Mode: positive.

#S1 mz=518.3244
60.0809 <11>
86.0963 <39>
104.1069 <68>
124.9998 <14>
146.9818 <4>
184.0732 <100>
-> Tentative composition C24H50NNaO7P+. This ion alone may not settle the call. Observed at 2.5 min.

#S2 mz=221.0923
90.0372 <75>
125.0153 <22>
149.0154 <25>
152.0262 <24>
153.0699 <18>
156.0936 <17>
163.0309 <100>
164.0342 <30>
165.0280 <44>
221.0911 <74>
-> [M+H-H2O]+ of C13H16ClNO, probably Ketamine, CNC1(c2ccccc2Cl)CCCCC1=O. What was isolated is the M+1 isotope of that ion. Observed at 5.0 min.

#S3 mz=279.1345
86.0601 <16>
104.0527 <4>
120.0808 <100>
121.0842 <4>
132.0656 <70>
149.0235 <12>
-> [M+H]+ of C14H18N2O4; probably NC(Cc1ccccc1)C(=O)N1CC(O)CC1C(=O)O or a near isomer. Likely class: Carboxylic acids and derivatives. Observed at 7.0 min.
Possible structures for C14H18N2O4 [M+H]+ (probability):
NC(Cc1ccccc1)C(=O)N1CC(O)CC1C(=O)O: 0.74
none of these: 0.26

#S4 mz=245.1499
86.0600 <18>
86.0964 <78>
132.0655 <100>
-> [M+H]+ of C11H20N2O4; probably CC(C)CC(N)C(=O)N1CC(O)CC1C(=O)O or a near isomer. Observed at 7.5 min.
Possible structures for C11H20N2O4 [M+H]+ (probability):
CC(C)CC(N)C(=O)N1CC(O)CC1C(=O)O: 0.70
isoleucyl-hydroxyproline, CCC(C)C(N)C(=O)N1CC(O)CC1C(=O)O: 0.13
none of these: 0.17

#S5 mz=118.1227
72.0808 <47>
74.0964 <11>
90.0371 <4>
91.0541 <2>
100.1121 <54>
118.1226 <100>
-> [M+H]+ of C6H15NO, probably N,N-Diethylethanolamine, CCN(CC)CCO. Observed at 8.0 min.
Possible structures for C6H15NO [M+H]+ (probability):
N,N-Diethylethanolamine, CCN(CC)CCO: 0.88
none of these: 0.12

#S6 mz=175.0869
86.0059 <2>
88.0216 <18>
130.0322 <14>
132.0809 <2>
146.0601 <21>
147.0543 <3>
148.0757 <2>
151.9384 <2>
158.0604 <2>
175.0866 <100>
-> Tentative composition C10H11N2O+. Observed at 8.0 min.

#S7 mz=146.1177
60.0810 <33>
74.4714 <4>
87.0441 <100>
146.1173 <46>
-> Composition C7H16NO2+; not identified further. Observed at 8.2 min.
Possible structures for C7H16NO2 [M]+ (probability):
Deoxycarnitine, C[N+](C)(C)CCCC(=O)O: 0.21
Acetylcholine, CC(=O)OCC[N+](C)(C)C: 0.21
none of these: 0.58

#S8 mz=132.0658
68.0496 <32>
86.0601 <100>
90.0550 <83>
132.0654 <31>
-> [M+H]+ of C5H9NO3, probably N-acetylalanine, CC(=O)NC(C)C(=O)O. Observed at 8.9 min.
Possible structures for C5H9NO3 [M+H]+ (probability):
N-acetylalanine, CC(=O)NC(C)C(=O)O: 0.73
none of these: 0.27

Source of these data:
Organism or sample type: Mus musculus
Preparation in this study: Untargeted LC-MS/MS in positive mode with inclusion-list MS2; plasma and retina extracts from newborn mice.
Run details: method: positive mode LC-MS/MS
Data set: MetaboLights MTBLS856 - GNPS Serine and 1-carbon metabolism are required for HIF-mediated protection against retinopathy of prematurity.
Keywords: GNPS Metabolomics MetaboLights
